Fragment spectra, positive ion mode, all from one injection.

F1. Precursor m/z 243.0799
m/z = 56.055, i = 3
m/z = 70.064, i = 100, assignment = C4H8N+
m/z = 71.061, i = 3
m/z = 77.037, i = 3
m/z = 79.055, i = 3
m/z = 84.032, i = 4
m/z = 91.054, i = 6, assignment = C7H7+
m/z = 98.060, i = 25, assignment = C5H8NO+
m/z = 103.056, i = 9
m/z = 109.075, i = 3
m/z = 112.074, i = 3
m/z = 120.081, i = 66, assignment = C8H10N+
m/z = 131.049, i = 5, assignment = C9H7O+
m/z = 137.071, i = 4
m/z = 153.066, i = 7, assignment = C7H9N2O2+ loss of C3H6OS
m/z = 154.073, i = 23, assignment = C7H10N2O2+•
m/z = 170.095, i = 4
m/z = 189.136, i = 4
ID: Tentative composition C10H15N2O3S+. The call may need more than this one scan. Confidence 0.54. RT 522 s.

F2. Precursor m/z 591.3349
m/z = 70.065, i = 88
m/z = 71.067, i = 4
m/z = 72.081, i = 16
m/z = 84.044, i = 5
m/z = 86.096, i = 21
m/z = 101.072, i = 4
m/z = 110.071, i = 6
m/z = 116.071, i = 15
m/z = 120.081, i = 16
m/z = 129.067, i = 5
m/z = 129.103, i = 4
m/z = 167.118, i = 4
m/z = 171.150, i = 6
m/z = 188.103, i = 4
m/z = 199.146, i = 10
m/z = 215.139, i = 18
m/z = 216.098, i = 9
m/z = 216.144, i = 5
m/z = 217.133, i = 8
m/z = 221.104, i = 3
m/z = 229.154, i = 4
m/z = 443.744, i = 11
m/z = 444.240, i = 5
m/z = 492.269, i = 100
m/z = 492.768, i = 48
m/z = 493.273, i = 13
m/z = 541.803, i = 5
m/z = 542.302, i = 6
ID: By mass alone: 120.081 C8H10N+, 116.071 C5H10NO2+, 110.071 C5H8N3+, 86.096 C5H12N+, 72.081 C4H10N+, 70.065 C4H8N+. RT 533 s.

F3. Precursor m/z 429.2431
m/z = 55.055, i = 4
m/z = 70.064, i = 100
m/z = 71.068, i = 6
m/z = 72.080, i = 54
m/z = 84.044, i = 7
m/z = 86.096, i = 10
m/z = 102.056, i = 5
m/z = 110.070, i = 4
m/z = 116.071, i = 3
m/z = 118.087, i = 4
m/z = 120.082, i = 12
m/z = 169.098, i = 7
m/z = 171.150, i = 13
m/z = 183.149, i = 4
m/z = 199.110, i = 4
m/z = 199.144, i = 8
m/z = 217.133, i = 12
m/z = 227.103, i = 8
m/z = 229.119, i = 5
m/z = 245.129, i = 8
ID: By mass alone: 171.150 C9H19N2O+, 120.082 C8H10N+, 86.096 C5H12N+, 72.080 C4H10N+. RT 569 s.

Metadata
Species: Pseudomonas aeruginosa
Acquired on: timsTOF Pro
Study design: Clinical Pseudomonas aeruginosa isolates were grown in LB medium under standard conditions and their cell-pellet metabolomes profiled by untargeted LC-MS. Strains were grouped by virulence (Galleria mellonella model) and biofilm phenotype to find metabolites that distinguish virulent from avirulent strains.
Material: bacterial cell pellet
Medium: LB medium
Extract: methanol
Strain: isolate CH2860
Method: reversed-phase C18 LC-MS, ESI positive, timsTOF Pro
Time: grown to OD600 about 2
Data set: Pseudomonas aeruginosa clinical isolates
